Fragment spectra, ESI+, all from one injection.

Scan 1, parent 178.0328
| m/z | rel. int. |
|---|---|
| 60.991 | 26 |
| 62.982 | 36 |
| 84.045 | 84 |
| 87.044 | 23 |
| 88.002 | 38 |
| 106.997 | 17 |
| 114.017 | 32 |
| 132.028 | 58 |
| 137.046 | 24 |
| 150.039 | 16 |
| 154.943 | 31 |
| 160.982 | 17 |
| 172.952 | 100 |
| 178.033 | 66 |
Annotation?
Losses from the precursor: CO to 150.039, CH2O2 to 132.028, CH2O2 + H2O to 114.017. It comes off at 0.4 min.

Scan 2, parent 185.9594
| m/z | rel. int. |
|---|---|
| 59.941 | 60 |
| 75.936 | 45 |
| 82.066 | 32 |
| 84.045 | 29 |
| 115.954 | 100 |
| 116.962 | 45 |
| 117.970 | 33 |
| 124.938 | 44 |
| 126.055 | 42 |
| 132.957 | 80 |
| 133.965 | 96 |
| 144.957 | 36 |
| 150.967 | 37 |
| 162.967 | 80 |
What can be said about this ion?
Reads as inorganic or metal-containing ion. A better scan would help confirm this. Estimated probability 0.78. It comes off at 0.6 min.

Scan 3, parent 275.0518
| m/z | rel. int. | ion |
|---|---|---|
| 81.034 | 8 | C5H5O+ (loss of C2H11O8P) |
| 85.029 | 4 | C4H5O2+ (loss of C3H11O7P) |
| 109.029 | 6 | C6H5O2+ (loss of CH11O7P) |
| 113.000 | 100 | CH6O4P+ (loss of C6H10O5) |
| 124.938 | 5 |  |
| 142.948 | 15 |  |
| 144.102 | 5 |  |
| 159.028 | 13 |  |
| 256.979 | 5 |  |
| 275.052 | 10 | C7H16O9P+ (precursor) |
Annotation?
[M+H]+ of C7H15O9P; best candidate, uncertain: COP(=O)(O)OC1C(O)C(O)C(O)C(O)C1O. Estimated probability 0.65. It comes off at 0.5 min.
Possible structures for C7H15O9P [M+H]+ (probability): COP(=O)(O)OC1C(O)C(O)C(O)C(O)C1O (65%); not listed (35%)

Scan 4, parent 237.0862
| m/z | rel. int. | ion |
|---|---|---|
| 93.034 | 19 | C6H5O+ (loss of C5H8N2O3) |
| 94.065 | 25 | C6H8N+ (loss of C5H5NO4) |
| 118.065 | 25 | C8H8N+ (loss of C3H5NO4) |
| 120.102 | 49 |  |
| 121.029 | 19 | C7H5O2+ (loss of C4H8N2O2) |
| 136.076 | 49 | C8H10NO+ (loss of C3H3NO3) |
| 139.039 | 22 | C7H7O3+ (loss of C4H6N2O) |
| 146.060 | 58 | C9H8NO+ (loss of C2H5NO3) |
| 172.952 | 24 |  |
| 174.055 | 35 | C10H8NO2+ (loss of CH5NO2) |
| 190.925 | 48 |  |
| 192.066 | 33 | C10H10NO3+ (loss of CH3NO) |
| 213.941 | 100 |  |
| 220.060 | 21 | C11H10NO4+ (loss of NH3) |
What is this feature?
[M+H]+ of C11H12N2O4, probably Formylkynurenine, NC(CC(=O)c1ccccc1NC=O)C(=O)O. Class: Organooxygen compounds. Estimated probability 0.83. It comes off at 0.5 min.
Possible structures for C11H12N2O4 [M+H]+ (probability): Formylkynurenine, NC(CC(=O)c1ccccc1NC=O)C(=O)O (83%); 4-(2-aminophenyl)-2-formamido-4-oxobutanoic acid, Nc1ccccc1C(=O)CC(NC=O)C(=O)O (9%); not listed (8%)

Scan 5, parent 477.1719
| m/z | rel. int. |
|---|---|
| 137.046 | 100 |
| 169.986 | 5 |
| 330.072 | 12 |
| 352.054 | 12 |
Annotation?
No confident match or formula. It comes off at 0.5 min.

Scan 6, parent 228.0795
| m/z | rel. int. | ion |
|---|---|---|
| 68.050 | 8 | C4H6N+ (loss of C5H8N2O2S) |
| 83.061 | 5 | C4H7N2+ (loss of C5H7NO2S) |
| 86.097 | 5 | C5H12N+ (loss of C4H2N2O2S) |
| 95.061 | 12 | C5H7N2+ (loss of C4H7NO2S) |
| 97.076 | 21 | C5H9N2+ (loss of C4H5NO2S) |
| 109.076 | 100 | C6H9N2+ (loss of C3H5NO2S) |
| 112.051 | 15 | C4H6N3O+ (loss of C5H8OS) |
| 124.087 | 22 | C6H10N3+ (loss of C3H4O2S) |
| 139.032 | 12 | C6H7N2S+ (loss of C3H7NO2) |
| 150.102 | 12 | C8H12N3+ (loss of CH2O2S) |
| 168.964 | 34 |  |
| 169.986 | 41 |  |
| 184.090 | 69 | C8H14N3S+ (loss of CO2) |
| 228.080 | 58 | C9H14N3O2S+ (precursor) |
Annotation?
C9H14N3O2S+; most likely C9H13N3O2S as [M+H]+. No structure assigned. Class: Carboxylic acids and derivatives. Estimated probability 0.82. It comes off at 0.3 min.

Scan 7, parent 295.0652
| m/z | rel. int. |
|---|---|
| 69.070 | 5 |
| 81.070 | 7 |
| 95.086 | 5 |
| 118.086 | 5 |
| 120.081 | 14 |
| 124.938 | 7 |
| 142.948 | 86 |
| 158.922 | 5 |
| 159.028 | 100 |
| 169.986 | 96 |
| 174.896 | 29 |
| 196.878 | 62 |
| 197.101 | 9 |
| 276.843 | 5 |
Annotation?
Fragments with one fitting formula: 95.086 C7H11+, 81.070 C6H9+, 69.070 C5H9+. It comes off at 0.4 min.

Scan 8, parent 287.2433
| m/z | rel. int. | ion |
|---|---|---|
| 70.066 | 5 | C4H8N+ |
| 72.045 | 4 | C3H6NO+ |
| 96.922 | 6 |  |
| 100.076 | 100 | C5H10NO+ (piece *CCCNC(C)=O) |
| 112.896 | 5 |  |
| 142.948 | 5 |  |
| 171.149 | 59 | C9H19N2O+ (piece *CCCCNCCCNC(C)=O) |
| 269.234 | 5 | C14H29N4O+ (loss of H2O) |
| 287.244 | 35 | C14H31N4O2+ (precursor) |
What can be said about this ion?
[M+H]+ of C14H30N4O2, probably N1,N12-Diacetylspermine, CC(=O)NCCCNCCCCNCCCNC(C)=O. Estimated probability 0.71. It comes off at 0.3 min.
Possible structures for C14H30N4O2 [M+H]+ (probability): N1,N12-Diacetylspermine, CC(=O)NCCCNCCCCNCCCNC(C)=O (71%); not listed (29%)

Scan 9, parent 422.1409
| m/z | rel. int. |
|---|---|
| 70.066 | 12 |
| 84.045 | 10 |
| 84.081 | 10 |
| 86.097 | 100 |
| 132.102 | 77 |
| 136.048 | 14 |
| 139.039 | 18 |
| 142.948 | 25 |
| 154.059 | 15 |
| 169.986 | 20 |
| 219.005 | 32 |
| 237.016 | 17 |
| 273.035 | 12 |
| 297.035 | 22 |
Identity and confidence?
Fragments with one fitting formula: 86.097 C5H12N+, 84.081 C5H10N+, 84.045 C4H6NO+, 70.066 C4H8N+. Commonly read as 86.097 (leucine or isoleucine immonium), though other structures fit. It comes off at 0.5 min.

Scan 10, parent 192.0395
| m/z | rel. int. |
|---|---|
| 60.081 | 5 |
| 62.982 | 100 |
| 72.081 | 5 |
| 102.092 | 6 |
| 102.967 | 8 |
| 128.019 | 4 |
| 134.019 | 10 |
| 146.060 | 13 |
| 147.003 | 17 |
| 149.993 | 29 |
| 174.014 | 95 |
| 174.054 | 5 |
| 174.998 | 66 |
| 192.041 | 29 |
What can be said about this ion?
Losses from the precursor: C3H6 to 149.993. It comes off at 0.3 min.

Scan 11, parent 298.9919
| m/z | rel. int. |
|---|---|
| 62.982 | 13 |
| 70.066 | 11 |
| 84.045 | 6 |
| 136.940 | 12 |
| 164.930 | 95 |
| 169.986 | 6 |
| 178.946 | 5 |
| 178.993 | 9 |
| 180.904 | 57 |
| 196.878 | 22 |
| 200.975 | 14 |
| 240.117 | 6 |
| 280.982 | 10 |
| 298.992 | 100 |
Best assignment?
Probably not a sample metabolite as such: iron adduct ion, FeC13H11N2OS+. Estimated probability 0.69. It comes off at 0.3 min.

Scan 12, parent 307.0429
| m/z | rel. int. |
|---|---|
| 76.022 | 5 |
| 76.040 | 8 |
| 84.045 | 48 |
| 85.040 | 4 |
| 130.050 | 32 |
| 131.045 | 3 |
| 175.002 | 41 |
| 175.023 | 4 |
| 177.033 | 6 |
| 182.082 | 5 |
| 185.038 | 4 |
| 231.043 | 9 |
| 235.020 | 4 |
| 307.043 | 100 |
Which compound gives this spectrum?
Losses from the precursor: C5H8O4 to 175.002. Fragments with one fitting formula: 130.050 C5H8NO3+, 85.040 C3H5N2O+, 84.045 C4H6NO+, 76.040 C2H6NO2+. Commonly read as 84.045 (glutamate or glutamine fragment), though other structures fit. Tentative formulas, best first: C8H12N4O7P+ (66% of fragment height). It comes off at 0.4 min.

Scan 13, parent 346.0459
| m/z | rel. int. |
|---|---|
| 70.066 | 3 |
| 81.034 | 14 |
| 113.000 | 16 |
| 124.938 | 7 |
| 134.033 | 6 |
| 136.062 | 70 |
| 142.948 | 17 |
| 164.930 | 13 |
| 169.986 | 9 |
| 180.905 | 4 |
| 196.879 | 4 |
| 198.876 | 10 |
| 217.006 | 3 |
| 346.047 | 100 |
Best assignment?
Fragments with one fitting formula: 81.034 C5H5O+, 70.066 C4H8N+. It comes off at 0.3 min.

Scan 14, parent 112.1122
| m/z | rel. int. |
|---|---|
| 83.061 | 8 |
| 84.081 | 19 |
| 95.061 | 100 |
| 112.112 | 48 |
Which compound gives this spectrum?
The ion is C7H14N+. Possibly formed in the source. It comes off at 0.3 min.

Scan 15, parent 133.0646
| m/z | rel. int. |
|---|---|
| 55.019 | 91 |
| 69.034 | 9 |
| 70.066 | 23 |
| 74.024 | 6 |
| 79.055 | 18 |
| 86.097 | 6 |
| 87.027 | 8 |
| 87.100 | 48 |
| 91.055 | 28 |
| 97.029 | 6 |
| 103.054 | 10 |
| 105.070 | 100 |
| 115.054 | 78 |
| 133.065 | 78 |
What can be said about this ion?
Losses from the precursor: H2O to 115.054, CO to 105.070, C2H2O to 91.055, C6H6 to 55.019. Fragments with one fitting formula: 115.054 C9H7+, 105.070 C8H9+, 103.054 C8H7+, 91.055 C7H7+, 86.097 C5H12N+, 79.055 C6H7+, 70.066 C4H8N+, 69.034 C4H5O+, 55.019 C3H3O+. Commonly read as 91.055 (benzyl or tropylium), 70.066 (proline immonium), though other structures fit. It comes off at 0.1 min.

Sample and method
Organism or sample type: Golden Syrian hamster
MS platform: Q Exactive Plus
Preparation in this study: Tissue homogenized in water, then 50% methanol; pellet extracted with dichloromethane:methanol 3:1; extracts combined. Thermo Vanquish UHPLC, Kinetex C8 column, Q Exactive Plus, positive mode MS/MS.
This injection: treatment: no antibiotics; health: infected with Leishmania donovani; material: gut; method: C8 column, positive mode, Q Exactive Plus
Project: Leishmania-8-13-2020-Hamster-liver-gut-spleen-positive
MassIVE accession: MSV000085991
